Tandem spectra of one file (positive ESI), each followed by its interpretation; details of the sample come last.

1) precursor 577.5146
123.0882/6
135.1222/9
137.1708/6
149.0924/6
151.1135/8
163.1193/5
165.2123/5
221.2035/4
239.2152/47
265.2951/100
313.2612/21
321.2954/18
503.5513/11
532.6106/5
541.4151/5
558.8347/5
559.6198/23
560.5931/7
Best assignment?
Composition C37H69O4+; not identified further. This scan alone may not settle the call. Observed at 63.4 min.

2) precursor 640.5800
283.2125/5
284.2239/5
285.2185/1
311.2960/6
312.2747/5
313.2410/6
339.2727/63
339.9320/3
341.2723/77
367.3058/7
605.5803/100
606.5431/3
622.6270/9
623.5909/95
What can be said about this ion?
Ion formula probably C39H78NO5+. This scan alone may not settle the call. Observed at 61.7 min.

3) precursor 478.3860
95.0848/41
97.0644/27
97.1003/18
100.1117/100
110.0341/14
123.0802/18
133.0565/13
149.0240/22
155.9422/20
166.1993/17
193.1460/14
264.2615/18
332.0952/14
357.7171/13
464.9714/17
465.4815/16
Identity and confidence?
Ion formula probably C29H52NO4+. Estimated probability 0.66. Observed at 62.2 min.
Peak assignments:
193.1460: C12H19NO+•
123.0802: C8H11O+
100.1117: C6H14N+
97.1003: C7H13+
97.0644: C6H9O+
95.0848: C7H11+

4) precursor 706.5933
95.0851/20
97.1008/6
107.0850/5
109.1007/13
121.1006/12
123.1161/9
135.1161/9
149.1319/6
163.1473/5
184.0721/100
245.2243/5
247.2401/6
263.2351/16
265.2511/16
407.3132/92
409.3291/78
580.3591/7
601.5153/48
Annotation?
By mass alone: 163.1473 C12H19+, 149.1319 C11H17+, 135.1161 C10H15+, 123.1161 C9H15+, 121.1006 C9H13+, 109.1007 C8H13+, 97.1008 C7H13+, 95.0851 C7H11+. Formula: undetermined. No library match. Observed at 61.8 min.

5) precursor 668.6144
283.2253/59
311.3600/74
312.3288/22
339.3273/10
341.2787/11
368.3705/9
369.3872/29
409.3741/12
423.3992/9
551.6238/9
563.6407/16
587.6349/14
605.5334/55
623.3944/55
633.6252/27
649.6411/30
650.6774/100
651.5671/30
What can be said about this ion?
Ion formula probably C41H82NO5+. Observed at 61.8 min.

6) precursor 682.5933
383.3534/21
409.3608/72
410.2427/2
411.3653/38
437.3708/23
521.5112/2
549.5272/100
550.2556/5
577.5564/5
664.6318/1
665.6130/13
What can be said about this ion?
Composition C41H80NO6+; not identified further. This scan alone may not settle the call. Observed at 63.1 min.

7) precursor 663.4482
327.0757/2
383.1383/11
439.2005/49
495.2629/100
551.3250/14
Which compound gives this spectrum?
[M+H]+ of C42H63O4P; probably Tris(2,4-di-tert-butylphenyl)phosphate, CC(C)(C)c1ccc(OP(=O)(Oc2ccc(C(C)(C)C)cc2C(C)(C)C)Oc2ccc(C(C)(C)C)cc2C(C)(C)C)c(C(C)(C)C)c1 or a near isomer. Class: Organic phosphoric acids and derivatives. Estimated probability 0.83. Observed at 61.9 min.
Peak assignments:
551.3250: C34H48O4P+
495.2629: C30H40O4P+
439.2005: C26H32O4P+
383.1383: C22H24O4P+
Chance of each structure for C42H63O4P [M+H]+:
Tris(2,4-di-tert-butylphenyl)phosphate, CC(C)(C)c1ccc(OP(=O)(Oc2ccc(C(C)(C)C)cc2C(C)(C)C)Oc2ccc(C(C)(C)C)cc2C(C)(C)C)c(C(C)(C)C)c1, p=43%
tris(3,5-ditert-butylphenyl) phosphate, CC(C)(C)c1cc(OP(=O)(Oc2cc(C(C)(C)C)cc(C(C)(C)C)c2)Oc2cc(C(C)(C)C)cc(C(C)(C)C)c2)cc(C(C)(C)C)c1, p=3%
something else, p=54%

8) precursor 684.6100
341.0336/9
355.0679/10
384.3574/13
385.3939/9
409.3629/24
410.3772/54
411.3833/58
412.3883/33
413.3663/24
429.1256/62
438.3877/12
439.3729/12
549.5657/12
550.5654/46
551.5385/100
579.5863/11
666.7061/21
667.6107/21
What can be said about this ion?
Ion formula probably C41H82NO6+. Observed at 63.2 min.

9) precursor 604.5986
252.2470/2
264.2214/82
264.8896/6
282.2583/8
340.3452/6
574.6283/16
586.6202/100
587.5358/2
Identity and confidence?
Composition C40H78NO2+; not identified further. This scan alone may not settle the call. Some main peaks are unassigned, so the spectrum may be mixed. Observed at 62.2 min.

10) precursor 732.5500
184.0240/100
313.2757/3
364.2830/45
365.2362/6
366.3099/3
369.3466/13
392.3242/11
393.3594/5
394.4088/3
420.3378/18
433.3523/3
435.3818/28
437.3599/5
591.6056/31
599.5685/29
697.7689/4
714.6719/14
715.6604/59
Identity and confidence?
Ion formula probably C40H79NO8P+. This scan alone may not settle the call. Observed at 62.1 min.

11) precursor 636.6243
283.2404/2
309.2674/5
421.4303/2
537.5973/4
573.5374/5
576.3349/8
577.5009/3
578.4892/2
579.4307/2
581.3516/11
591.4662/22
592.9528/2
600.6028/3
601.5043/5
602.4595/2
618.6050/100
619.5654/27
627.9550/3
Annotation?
Ion formula probably C41H82NO3+. Observed at 63.6 min.

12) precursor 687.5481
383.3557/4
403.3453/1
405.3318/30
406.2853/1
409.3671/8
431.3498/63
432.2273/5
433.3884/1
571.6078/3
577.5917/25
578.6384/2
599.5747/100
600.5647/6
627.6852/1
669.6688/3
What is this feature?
Likely formula C41H76O6 ([M+Na]+, ion C41H76NaO6+). This scan alone may not settle the call. Estimated probability 0.92. Observed at 63.4 min.
Peak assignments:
431.3498: C28H47O3+
409.3671: C26H49O3+
405.3318: C24H46NaO3+

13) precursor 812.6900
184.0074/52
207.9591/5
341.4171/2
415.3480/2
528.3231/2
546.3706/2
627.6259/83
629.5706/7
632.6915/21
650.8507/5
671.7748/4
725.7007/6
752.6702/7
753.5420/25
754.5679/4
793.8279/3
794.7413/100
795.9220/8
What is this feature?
Ion formula probably C48H94NO8+. This scan alone may not settle the call. Observed at 61.8 min.

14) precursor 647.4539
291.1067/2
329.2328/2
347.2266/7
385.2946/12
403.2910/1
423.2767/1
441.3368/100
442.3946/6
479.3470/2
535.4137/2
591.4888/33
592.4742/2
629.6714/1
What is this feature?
Composition C42H64O3P+; not identified further. This scan alone may not settle the call. Observed at 63.5 min.

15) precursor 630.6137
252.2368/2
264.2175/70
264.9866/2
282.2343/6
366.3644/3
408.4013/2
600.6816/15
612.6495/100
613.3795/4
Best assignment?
Composition C42H80NO2+; not identified further. This scan alone may not settle the call. Some main peaks are unassigned, so the spectrum may be mixed. Observed at 62.1 min.

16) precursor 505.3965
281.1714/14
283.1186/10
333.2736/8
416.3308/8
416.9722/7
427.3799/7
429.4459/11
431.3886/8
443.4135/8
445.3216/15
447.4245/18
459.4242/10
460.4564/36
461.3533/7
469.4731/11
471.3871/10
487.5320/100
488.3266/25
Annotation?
Ion formula probably C30H53N2O4+. This scan alone may not settle the call. Some main peaks are unassigned, so the spectrum may be mixed. Observed at 62.0 min.

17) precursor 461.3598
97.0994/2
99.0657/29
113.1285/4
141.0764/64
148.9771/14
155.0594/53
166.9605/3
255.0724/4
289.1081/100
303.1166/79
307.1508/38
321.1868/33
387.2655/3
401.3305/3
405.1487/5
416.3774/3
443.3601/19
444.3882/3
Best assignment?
Composition C29H49O4+; not identified further. This scan alone may not settle the call. Some main peaks are unassigned, so the spectrum may be mixed. Observed at 63.1 min.

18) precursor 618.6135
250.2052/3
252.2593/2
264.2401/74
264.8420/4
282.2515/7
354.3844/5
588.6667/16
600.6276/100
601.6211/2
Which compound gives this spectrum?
Composition C41H80NO2+; not identified further. This scan alone may not settle the call. Some main peaks are unassigned, so the spectrum may be mixed. Observed at 63.4 min.

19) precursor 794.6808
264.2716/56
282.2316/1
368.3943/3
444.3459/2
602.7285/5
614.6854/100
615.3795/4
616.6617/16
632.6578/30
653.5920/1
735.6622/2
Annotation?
Composition C48H92NO7+; not identified further. This scan alone may not settle the call. Observed at 61.9 min.

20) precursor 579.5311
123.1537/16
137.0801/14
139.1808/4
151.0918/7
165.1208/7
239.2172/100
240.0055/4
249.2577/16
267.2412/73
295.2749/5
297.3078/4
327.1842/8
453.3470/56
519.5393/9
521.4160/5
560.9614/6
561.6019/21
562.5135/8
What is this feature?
Composition C37H71O4+; not identified further. This scan alone may not settle the call. Observed at 62.5 min.

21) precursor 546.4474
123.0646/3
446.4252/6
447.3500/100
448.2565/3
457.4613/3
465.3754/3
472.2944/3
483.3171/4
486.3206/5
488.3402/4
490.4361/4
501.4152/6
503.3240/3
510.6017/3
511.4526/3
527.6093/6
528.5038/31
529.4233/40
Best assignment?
Ion formula probably C34H60NO4+. Observed at 63.5 min.

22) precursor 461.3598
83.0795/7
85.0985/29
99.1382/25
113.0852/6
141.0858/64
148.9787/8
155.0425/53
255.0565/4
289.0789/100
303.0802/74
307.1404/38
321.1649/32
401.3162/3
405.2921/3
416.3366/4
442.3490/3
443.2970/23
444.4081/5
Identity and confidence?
Composition C29H49O4+; not identified further. This scan alone may not settle the call. Some main peaks are unassigned, so the spectrum may be mixed. Observed at 61.8 min.

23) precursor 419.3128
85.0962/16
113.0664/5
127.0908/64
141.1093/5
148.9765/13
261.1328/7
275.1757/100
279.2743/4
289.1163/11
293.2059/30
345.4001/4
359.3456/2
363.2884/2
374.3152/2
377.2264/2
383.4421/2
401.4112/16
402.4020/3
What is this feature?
Ion formula probably C26H43O4+. This scan alone may not settle the call. Some main peaks are unassigned, so the spectrum may be mixed. Observed at 62.7 min.

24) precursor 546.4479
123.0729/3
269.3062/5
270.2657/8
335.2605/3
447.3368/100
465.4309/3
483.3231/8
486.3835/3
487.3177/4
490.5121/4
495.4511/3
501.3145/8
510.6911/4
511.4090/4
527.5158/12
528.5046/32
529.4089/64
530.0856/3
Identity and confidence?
Ion formula probably C34H60NO4+. Observed at 62.4 min.

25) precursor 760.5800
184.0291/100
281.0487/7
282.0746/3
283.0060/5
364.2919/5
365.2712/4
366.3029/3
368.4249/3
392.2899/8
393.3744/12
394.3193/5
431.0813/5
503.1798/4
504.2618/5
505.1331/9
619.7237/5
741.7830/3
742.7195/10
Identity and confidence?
Composition C42H83NO8P+; not identified further. Observed at 62.2 min.

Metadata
Sample origin: Mus musculus
Instrument: LTQ Orbitrap Velos
Run details: material: lung; time: 2 days; treatment: mock infection (PBS); method: lipidomics LC-MS/MS positive mode, LTQ Orbitrap Velos
Title: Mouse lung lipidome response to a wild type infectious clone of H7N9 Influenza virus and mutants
